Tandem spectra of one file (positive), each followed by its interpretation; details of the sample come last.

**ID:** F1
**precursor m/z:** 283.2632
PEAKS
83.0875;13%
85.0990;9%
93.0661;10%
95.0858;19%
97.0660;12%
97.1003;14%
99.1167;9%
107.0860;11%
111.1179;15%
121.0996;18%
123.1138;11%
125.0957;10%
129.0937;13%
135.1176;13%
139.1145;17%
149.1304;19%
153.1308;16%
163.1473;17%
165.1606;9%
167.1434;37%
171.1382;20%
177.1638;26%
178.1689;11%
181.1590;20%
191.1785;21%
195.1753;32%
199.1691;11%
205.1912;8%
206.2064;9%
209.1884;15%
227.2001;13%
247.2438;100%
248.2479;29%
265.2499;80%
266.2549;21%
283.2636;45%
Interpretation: Composition C18H35O2+; not identified further. This scan alone may not settle the call. RT 5.3 min.

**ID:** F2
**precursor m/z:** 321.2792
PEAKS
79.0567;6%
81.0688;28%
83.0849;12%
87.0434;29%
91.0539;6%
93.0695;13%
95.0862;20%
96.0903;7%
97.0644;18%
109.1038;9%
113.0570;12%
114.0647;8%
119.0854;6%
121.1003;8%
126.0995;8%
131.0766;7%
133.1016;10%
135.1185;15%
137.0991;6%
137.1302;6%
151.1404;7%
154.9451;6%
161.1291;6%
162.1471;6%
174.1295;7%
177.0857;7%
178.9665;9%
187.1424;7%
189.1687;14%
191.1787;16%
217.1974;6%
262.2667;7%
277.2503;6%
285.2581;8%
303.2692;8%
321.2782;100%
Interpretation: Composition C21H37O2+; not identified further. RT 5.9 min.

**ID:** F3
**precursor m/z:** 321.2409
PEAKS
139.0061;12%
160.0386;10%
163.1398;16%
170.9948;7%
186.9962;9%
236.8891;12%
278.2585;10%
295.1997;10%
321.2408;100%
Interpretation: Composition C18H34NaO3+; not identified further. Another ion of the same compound would help confirm this. RT 5.5 min.

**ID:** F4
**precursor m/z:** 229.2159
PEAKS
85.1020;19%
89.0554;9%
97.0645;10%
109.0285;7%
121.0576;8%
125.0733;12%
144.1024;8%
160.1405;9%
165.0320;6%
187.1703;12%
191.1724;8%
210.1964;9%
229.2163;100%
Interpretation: C14H29O2+; most likely C14H28O2 as [M+H]+. No structure assigned. RT 6.0 min.

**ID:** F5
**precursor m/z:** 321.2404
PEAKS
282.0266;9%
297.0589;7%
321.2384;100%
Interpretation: Ion formula probably C18H34NaO3+. Another ion of the same compound would help confirm this. RT 5.5 min.

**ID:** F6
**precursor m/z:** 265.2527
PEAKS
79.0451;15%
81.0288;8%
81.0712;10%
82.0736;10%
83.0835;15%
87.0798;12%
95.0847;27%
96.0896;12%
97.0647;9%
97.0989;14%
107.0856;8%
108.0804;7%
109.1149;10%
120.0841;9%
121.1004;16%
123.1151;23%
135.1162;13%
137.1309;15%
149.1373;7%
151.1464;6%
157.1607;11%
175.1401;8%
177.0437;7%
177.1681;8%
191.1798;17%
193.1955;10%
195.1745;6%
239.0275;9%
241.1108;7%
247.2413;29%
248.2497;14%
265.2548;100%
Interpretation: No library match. Formula: undetermined. Losses from the precursor: H2O to 247.2413. By mass alone: 135.1162 C10H15+, 121.1004 C9H13+, 107.0856 C8H11+. RT 5.4 min.

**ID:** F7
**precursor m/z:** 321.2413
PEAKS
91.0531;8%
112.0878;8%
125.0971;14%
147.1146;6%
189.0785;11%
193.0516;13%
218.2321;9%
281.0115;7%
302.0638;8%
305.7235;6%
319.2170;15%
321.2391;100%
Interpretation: Ion formula probably C18H34NaO3+. Another ion of the same compound would help confirm this. RT 5.6 min.

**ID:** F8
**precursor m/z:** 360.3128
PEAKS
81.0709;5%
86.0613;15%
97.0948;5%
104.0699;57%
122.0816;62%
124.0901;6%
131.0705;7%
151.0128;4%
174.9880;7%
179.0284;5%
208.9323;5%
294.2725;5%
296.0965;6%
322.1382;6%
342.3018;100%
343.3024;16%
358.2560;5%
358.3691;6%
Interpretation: C20H42NO4+; most likely C20H41NO4 as [M+H]+. No structure assigned. This scan alone may not settle the call. RT 5.6 min.
Assigned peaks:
  342.3018: C20H40NO3+
  131.0705: C6H11O3+
  122.0816: C4H12NO3+
  104.0699: C4H10NO2+
  81.0709: C6H9+

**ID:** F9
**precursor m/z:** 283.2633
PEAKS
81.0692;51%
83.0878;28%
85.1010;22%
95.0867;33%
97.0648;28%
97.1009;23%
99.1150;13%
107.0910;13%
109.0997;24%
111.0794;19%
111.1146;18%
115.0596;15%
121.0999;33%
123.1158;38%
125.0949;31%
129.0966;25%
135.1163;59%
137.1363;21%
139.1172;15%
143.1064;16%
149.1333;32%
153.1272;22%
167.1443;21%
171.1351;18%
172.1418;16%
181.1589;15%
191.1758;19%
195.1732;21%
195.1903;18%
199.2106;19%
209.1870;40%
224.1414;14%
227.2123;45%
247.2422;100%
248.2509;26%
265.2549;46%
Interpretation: C18H35O2+; most likely C18H34O2 as [M+H]+. No structure assigned. RT 5.3 min.

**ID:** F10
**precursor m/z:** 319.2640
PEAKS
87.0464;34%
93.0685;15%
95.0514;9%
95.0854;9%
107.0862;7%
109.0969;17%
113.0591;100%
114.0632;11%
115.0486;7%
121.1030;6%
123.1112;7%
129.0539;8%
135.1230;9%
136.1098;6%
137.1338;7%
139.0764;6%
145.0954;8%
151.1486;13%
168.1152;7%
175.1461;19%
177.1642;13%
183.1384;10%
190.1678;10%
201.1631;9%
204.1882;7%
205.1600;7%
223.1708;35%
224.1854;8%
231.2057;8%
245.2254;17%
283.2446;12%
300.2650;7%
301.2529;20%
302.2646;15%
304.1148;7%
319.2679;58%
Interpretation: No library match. Formula: undetermined. Losses from the precursor: H2O to 301.2529. By mass alone: 151.1486 C11H19+, 107.0862 C8H11+, 95.0854 C7H11+. RT 5.6 min.

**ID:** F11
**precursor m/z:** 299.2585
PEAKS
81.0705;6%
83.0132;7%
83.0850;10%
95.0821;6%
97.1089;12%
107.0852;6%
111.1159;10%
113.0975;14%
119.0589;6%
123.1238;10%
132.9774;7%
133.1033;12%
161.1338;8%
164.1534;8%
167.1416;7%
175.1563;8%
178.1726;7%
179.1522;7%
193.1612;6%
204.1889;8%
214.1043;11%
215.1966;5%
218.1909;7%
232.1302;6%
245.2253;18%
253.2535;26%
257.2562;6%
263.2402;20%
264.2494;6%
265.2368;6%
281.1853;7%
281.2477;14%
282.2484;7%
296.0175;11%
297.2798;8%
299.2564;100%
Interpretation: Composition C18H35O3+; not identified further. RT 5.6 min.

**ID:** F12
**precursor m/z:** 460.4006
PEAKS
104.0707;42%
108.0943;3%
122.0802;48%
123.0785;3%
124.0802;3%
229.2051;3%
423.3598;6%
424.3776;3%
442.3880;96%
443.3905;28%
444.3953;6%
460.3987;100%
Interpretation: Ion formula probably C26H54NO5+. RT 5.7 min.
Assigned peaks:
  460.3987: C26H54NO5+ precursor
  442.3880: C26H52NO4+
  122.0802: C4H12NO3+
  104.0707: C4H10NO2+

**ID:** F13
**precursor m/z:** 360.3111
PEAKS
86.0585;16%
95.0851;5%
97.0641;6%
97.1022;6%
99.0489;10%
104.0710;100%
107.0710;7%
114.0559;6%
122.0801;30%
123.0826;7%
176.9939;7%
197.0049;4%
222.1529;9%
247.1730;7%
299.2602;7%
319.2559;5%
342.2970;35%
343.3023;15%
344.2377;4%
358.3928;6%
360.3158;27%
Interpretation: C20H42NO4+; most likely C20H41NO4 as [M+H]+. No structure assigned. This scan alone may not settle the call. RT 5.6 min.
Assigned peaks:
  122.0801: C4H12NO3+
  114.0559: C5H8NO2+
  107.0710: C4H11O3+
  104.0710: C4H10NO2+
  97.0641: C6H9O+
  95.0851: C7H11+

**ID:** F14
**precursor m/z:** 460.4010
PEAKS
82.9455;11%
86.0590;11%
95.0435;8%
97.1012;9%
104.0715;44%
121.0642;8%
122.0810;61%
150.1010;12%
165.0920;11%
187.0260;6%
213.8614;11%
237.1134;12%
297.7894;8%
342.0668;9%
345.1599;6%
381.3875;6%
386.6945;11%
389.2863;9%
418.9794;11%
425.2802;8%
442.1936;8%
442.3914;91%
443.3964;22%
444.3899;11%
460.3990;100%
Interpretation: Ion formula probably C26H54NO5+. RT 5.7 min.
Assigned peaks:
  460.3990: C26H54NO5+ precursor
  442.3914: C26H52NO4+
  165.0920: C10H13O2+
  122.0810: C4H12NO3+
  121.0642: C8H9O+
  104.0715: C4H10NO2+
  97.1012: C7H13+
  86.0590: C4H8NO+

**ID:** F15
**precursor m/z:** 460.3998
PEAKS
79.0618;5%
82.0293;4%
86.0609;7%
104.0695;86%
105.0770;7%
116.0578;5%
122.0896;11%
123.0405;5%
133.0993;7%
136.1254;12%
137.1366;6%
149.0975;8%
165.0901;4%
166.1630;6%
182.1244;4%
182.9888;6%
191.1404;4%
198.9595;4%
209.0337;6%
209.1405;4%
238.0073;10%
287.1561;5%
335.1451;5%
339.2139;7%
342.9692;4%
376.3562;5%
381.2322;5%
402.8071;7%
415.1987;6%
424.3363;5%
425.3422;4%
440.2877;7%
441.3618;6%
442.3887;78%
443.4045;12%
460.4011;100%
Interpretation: A weak lead: Cer 26:0;O4, C26H53NO5, [M+H]+. RT 5.7 min.
Assigned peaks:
  460.4011: C26H54NO5+ precursor
  442.3887: C26H52NO4+
  376.3562: C25H46NO+
  165.0901: C10H13O2+
  104.0695: C4H10NO2+
  86.0609: C4H8NO+
  82.0293: C4H4NO+

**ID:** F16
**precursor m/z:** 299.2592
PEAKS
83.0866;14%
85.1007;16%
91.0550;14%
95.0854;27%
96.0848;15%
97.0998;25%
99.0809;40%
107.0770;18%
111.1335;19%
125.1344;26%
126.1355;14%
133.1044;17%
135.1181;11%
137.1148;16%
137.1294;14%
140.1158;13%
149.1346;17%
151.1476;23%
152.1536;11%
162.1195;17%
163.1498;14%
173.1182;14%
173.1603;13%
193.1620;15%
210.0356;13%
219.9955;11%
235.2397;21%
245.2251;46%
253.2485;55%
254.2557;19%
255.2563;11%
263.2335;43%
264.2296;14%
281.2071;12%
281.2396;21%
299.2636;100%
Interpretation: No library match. Formula: undetermined. By mass alone: 151.1476 C11H19+, 99.0809 C6H11O+, 95.0854 C7H11+, 91.0550 C7H7+, 85.1007 C6H13+. RT 5.5 min.
